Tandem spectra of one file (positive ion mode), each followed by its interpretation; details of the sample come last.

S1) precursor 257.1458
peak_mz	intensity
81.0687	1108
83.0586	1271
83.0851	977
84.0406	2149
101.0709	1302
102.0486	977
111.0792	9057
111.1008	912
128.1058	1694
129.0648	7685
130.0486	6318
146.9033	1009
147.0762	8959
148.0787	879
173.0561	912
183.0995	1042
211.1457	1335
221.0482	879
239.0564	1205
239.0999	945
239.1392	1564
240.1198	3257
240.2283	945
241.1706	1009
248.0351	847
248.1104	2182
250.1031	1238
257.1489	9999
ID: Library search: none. Formula: undetermined. Neutral losses: NH3 to 240.1198. Small ions: 101.0709 C4H9N2O+, 83.0851 C6H11+. Elutes at 2.0 min.

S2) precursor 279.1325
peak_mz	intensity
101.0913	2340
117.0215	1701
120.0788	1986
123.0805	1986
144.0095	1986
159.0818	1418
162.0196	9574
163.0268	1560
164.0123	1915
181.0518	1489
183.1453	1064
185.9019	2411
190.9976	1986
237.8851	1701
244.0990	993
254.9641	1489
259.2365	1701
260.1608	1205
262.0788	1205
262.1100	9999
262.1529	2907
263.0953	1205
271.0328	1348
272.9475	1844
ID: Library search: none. Ranked ion formulas (unconfirmed): C14H19N2O4+ 0.16. Elutes at 2.1 min.

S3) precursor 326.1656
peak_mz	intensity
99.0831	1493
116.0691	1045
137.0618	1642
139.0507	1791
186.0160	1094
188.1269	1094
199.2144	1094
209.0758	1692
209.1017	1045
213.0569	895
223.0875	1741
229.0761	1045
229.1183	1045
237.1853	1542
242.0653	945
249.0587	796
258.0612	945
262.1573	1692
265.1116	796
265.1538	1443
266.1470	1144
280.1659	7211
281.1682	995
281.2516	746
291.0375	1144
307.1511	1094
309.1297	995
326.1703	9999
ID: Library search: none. Formula: undetermined. Neutral losses: C2H4O2 to 266.1470. Small ions: 116.0691 C5H10NO2+. Elutes at 2.2 min.

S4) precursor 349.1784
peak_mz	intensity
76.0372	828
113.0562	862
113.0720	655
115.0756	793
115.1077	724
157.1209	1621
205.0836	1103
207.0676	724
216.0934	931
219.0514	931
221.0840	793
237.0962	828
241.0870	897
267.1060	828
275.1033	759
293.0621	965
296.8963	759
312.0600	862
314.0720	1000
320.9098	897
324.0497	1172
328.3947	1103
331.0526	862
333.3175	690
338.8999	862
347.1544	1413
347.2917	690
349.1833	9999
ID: Best ion formula, uncertain: C14H30NaO8+. This ion alone may not settle the call. Elutes at 2.3 min.

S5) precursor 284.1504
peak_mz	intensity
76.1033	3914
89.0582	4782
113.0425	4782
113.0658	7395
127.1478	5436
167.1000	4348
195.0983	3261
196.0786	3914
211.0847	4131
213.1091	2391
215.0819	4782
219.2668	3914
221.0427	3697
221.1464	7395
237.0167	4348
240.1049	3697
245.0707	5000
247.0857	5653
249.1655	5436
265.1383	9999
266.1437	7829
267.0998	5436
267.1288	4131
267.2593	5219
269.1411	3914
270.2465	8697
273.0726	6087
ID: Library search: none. Formula: undetermined. Small ions: 127.1478 C9H19+, 89.0582 C4H9O2+. Elutes at 2.5 min.

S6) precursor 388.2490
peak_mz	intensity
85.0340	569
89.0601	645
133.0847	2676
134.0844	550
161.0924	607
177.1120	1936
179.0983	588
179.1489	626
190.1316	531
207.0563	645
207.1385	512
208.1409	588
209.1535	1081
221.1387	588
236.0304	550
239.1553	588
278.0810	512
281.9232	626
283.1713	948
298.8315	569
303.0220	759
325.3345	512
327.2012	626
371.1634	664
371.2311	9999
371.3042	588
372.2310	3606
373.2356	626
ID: Likely Octaethylene glycol, OCCOCCOCCOCCOCCOCCOCCOCCO (C16H34O9, [M+NH4]+). This scan alone may not settle the call. Estimated probability 0.73. Elutes at 2.5 min.
Ranked candidates for C16H34O9 [M+NH4]+: Octaethylene glycol, OCCOCCOCCOCCOCCOCCOCCOCCO (73%) | something else (27%)
Assigned peaks: m/z 89.0601 C4H9O2+ (*CCOCCO) | m/z 133.0847 C6H13O3+ (*CCOCCOCCO) | m/z 177.1120 C8H17O4+ (*CCOCCOCCOCCO) | m/z 207.1385 C13H19O2+ | m/z 209.1535 C13H21O2+ | m/z 327.2012 C14H31O8+ (*OCCOCCOCCOCCOCCOCCOCCO) | m/z 371.2311 C16H35O9+ loss of NH3

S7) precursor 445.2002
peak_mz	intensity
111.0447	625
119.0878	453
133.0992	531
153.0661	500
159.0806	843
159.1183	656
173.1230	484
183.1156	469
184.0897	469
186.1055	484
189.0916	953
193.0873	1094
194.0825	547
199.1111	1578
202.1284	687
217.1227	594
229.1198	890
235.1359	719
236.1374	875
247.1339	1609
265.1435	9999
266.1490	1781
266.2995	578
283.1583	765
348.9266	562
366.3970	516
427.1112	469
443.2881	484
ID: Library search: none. Formula: undetermined. Elutes at 2.5 min.

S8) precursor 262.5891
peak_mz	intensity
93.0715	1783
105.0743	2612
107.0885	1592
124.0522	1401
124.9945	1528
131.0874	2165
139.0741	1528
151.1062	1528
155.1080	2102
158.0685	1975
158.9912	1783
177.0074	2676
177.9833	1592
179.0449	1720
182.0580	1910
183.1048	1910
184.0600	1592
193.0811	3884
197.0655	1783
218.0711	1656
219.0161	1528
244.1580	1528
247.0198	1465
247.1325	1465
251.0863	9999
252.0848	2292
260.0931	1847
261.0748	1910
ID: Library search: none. Formula: undetermined. Elutes at 2.5 min.

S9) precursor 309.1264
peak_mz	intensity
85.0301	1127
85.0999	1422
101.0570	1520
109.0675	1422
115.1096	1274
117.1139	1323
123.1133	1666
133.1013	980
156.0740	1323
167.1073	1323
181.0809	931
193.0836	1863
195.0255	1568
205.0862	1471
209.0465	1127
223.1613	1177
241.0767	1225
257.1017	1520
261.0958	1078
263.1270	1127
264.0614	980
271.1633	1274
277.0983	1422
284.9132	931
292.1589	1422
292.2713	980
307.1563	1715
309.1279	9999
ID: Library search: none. Formula: undetermined. Neutral losses: CH4O to 277.0983. Small ions: 117.1139 C4H13N4+, 85.0999 C6H13+, 85.0301 C4H5O2+. Elutes at 2.6 min.

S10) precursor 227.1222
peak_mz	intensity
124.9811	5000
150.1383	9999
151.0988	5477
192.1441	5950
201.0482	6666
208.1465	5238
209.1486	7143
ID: Ion formula C10H20NaO4+; adduct and structure open. This ion alone may not settle the call. Elutes at 2.7 min.

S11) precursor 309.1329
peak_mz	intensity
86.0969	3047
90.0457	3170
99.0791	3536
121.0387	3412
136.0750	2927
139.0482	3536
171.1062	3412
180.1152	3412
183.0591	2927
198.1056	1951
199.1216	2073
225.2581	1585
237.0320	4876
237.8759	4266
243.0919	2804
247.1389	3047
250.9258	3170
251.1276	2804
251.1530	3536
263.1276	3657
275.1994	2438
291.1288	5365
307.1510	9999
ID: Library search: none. Formula: undetermined. Neutral losses: CH2O2 to 263.1276. Small ions: 86.0969 C5H12N+. Elutes at 2.8 min.

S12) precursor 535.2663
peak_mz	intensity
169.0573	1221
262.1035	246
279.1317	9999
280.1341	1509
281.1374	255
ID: Best ion formula, uncertain: C24H40N4NaO8+. Estimated probability 0.80. Elutes at 2.8 min.

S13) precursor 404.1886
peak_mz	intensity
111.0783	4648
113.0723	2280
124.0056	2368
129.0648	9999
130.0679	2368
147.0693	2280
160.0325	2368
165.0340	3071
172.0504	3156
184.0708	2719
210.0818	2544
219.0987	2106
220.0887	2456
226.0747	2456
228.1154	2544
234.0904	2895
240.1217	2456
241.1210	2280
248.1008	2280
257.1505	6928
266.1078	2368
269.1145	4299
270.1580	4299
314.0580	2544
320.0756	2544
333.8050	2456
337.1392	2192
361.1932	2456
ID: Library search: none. Formula: undetermined. Small ions: 113.0723 C5H9N2O+. Elutes at 2.8 min.

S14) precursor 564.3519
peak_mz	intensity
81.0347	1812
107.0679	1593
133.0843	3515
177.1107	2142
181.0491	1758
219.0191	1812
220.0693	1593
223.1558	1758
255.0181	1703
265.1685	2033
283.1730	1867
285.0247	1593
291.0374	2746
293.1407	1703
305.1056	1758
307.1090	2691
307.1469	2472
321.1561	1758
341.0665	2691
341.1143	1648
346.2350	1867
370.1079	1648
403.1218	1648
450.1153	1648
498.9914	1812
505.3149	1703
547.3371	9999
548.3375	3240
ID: Best ion formula, uncertain: C24H54NO13+. This scan alone may not settle the call. Elutes at 2.9 min.

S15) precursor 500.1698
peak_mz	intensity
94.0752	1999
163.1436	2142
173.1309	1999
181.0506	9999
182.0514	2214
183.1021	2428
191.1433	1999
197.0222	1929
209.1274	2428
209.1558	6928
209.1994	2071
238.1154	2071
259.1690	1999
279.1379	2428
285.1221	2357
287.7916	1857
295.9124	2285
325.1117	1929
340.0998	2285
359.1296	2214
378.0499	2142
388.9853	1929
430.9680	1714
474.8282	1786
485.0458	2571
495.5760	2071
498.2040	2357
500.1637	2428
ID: Best ion formula, uncertain: C22H30NO12+. This scan alone may not settle the call. Estimated probability 0.68. Elutes at 2.9 min.
Assigned peaks: m/z 173.1309 C13H17+ | m/z 181.0506 C9H9O4+ | m/z 183.1021 C10H15O3+ | m/z 191.1433 C13H19O+ | m/z 209.1558 C13H21O2+ | m/z 259.1690 C17H23O2+ | m/z 279.1379 C19H19O2+ | m/z 325.1117 C12H21O10+ | m/z 359.1296 C16H23O9+

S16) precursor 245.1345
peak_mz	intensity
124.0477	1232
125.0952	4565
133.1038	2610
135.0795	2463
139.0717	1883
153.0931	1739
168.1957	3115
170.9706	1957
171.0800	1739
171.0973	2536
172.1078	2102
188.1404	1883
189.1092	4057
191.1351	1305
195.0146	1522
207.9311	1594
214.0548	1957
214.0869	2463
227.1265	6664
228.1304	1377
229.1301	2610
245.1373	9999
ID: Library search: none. Formula: undetermined. Elutes at 3.0 min.

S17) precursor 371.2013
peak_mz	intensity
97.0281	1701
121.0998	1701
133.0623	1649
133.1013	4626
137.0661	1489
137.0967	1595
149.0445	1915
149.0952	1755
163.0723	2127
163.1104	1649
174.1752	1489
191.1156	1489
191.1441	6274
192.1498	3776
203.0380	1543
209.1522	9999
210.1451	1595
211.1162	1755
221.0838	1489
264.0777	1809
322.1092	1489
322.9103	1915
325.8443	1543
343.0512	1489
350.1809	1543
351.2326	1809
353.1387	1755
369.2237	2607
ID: Best ion formula, uncertain: C19H31O7+. This scan alone may not settle the call. Estimated probability 0.84. Elutes at 3.0 min.
Assigned peaks: m/z 97.0281 C5H5O2+ | m/z 121.0998 C9H13+ | m/z 133.1013 C10H13+ | m/z 137.0967 C9H13O+ | m/z 149.0445 C5H9O5+ | m/z 149.0952 C10H13O+ | m/z 163.1104 C11H15O+ | m/z 191.1441 C13H19O+ | m/z 209.1522 C13H21O2+ | m/z 211.1162 C8H19O6+

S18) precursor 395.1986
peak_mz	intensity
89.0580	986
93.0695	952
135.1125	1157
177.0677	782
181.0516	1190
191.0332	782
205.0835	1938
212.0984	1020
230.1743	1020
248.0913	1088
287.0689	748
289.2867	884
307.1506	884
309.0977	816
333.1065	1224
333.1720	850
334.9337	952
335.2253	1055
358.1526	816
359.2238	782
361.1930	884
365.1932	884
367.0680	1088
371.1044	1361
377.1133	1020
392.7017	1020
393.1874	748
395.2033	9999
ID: Ion formula C19H32NaO7+; adduct and structure open. This ion alone may not settle the call. Elutes at 3.1 min.

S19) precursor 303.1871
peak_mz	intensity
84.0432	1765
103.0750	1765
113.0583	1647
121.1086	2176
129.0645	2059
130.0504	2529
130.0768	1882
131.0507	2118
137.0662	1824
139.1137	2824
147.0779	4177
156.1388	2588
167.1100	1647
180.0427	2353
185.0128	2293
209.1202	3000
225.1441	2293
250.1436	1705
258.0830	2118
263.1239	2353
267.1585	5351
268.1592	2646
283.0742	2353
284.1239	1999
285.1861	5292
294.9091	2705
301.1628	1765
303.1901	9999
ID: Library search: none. Formula: undetermined. Small ions: 139.1137 C9H15O+. Elutes at 3.2 min.

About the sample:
Sample origin: Homo sapiens
Instrument: maXis
Study design: Healthy volunteers wore silver-threaded (X-Static) and non-silver T-shirts in alternating phases over about 11 weeks. Skin swabs from armpits, chest and back, plus shirt swabs, were profiled by LC-MS/MS to see how silver clothing changes skin chemistry and microbiome.
This injection: method: reverse phase C18, positive ESI, Maxis Impact II; clinical group: healthy; material: skin swab, armpit; time: Week 4
Title: Lululemon clothes study
Accession: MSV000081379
